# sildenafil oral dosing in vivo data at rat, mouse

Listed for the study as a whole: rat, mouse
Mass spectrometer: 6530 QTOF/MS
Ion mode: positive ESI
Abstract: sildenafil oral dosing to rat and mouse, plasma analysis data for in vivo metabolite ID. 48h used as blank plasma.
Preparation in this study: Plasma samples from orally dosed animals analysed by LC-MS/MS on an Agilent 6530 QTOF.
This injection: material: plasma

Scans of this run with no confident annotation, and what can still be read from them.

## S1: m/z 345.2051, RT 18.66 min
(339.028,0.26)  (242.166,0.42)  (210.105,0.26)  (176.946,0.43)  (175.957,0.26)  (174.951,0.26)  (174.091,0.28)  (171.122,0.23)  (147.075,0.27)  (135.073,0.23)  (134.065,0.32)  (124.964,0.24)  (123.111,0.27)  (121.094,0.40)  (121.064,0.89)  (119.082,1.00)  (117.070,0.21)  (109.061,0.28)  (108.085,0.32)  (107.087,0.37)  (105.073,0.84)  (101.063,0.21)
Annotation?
Tentative composition C21H29O4+. The call may need more than this one scan. Much of the strong signal is not assigned to this ion.

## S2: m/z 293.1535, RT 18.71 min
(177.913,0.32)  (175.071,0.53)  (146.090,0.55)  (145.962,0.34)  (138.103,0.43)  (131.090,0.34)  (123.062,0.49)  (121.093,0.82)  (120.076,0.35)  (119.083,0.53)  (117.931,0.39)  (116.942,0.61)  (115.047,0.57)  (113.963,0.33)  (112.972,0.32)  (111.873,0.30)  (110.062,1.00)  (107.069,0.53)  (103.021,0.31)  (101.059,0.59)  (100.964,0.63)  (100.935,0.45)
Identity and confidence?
Small ions: 138.103 C7H12N3+.

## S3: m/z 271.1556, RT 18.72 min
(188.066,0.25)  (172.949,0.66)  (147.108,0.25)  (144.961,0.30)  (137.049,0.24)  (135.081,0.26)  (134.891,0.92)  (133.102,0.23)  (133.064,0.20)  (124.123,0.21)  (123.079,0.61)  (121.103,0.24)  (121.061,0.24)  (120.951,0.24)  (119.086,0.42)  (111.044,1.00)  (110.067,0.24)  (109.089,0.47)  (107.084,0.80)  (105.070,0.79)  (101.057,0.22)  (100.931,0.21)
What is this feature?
Small ions: 135.081 C9H11O+, 133.102 C10H13+, 119.086 C9H11+, 105.070 C8H9+.

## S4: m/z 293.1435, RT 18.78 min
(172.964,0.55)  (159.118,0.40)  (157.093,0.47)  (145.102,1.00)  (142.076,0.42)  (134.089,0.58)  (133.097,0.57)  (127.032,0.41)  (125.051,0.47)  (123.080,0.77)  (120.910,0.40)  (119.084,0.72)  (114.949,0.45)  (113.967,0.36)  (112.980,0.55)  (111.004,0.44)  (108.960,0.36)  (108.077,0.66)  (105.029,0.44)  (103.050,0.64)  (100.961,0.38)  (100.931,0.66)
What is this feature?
Small ions: 159.118 C12H15+, 145.102 C11H13+, 133.097 C5H13N2O2+.

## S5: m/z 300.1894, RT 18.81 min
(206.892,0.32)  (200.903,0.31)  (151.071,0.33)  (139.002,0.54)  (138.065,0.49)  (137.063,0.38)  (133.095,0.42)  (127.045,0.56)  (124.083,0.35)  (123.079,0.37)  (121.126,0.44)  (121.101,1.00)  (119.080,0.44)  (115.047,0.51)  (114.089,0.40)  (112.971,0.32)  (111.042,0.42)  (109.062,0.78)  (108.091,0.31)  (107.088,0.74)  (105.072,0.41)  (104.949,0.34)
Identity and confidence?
Unknown.

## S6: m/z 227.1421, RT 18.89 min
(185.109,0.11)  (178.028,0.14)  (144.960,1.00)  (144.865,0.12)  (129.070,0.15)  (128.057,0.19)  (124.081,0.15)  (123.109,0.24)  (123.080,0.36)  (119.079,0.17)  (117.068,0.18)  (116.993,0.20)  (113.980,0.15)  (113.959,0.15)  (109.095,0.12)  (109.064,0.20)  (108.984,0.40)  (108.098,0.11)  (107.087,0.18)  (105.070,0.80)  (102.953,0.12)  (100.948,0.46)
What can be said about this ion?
Small ions: 129.070 C10H9+, 105.070 C8H9+.

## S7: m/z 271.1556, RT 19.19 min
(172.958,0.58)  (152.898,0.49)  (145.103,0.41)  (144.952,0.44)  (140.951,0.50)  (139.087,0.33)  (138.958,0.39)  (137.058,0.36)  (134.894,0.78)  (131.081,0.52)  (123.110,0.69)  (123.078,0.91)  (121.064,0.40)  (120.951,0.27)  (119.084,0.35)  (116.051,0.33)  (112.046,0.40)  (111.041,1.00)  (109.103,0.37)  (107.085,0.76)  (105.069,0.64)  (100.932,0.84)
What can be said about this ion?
Neutral losses: C6H10O5 to 109.103. Small ions: 139.087 C7H11N2O+, 107.085 C8H11+, 105.069 C8H9+.

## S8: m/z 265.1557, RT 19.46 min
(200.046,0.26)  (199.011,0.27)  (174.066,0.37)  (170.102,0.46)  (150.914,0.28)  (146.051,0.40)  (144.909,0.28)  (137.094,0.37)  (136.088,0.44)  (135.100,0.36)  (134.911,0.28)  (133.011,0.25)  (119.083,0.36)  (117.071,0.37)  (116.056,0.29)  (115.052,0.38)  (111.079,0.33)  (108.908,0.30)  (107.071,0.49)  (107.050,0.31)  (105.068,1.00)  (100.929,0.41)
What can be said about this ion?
Small ions: 117.071 C9H9+, 107.050 C7H7O+.
